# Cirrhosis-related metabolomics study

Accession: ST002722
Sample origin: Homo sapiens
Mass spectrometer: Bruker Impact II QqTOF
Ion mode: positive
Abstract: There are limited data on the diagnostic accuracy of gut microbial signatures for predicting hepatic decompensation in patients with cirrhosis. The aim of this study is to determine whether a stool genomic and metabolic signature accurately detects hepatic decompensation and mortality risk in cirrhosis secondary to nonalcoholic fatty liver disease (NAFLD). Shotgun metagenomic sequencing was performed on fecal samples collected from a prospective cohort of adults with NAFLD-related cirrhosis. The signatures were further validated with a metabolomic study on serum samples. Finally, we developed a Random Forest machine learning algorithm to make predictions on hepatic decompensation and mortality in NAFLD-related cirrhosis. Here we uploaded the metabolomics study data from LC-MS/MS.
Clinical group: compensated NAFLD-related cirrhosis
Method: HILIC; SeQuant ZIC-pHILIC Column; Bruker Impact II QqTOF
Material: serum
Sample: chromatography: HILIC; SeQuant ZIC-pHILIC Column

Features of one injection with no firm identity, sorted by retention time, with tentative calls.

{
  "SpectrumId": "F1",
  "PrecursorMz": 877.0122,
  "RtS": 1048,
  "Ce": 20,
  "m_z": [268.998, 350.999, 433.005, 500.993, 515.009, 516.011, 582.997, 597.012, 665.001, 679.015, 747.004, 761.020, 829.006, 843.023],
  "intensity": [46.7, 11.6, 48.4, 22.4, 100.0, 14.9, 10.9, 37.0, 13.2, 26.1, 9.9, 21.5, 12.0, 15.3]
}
Reads as multiply charged ion. Another ion of the same compound would help confirm this. Estimated probability 0.90.

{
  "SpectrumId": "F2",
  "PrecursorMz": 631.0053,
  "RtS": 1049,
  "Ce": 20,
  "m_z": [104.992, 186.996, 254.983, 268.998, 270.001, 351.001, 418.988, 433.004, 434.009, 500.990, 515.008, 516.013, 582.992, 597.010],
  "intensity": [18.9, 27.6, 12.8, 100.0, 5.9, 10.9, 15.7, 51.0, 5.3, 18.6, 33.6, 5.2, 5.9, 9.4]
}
Reads as multiply charged ion. Another ion of the same compound would help confirm this. Estimated probability 0.90.

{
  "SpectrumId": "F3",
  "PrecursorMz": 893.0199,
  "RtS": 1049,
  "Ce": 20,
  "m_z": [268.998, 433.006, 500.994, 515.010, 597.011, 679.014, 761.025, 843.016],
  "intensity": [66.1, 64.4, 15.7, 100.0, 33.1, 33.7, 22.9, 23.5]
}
Likely salt cluster ion: C20H32O23Na11+. Estimated probability 0.74.
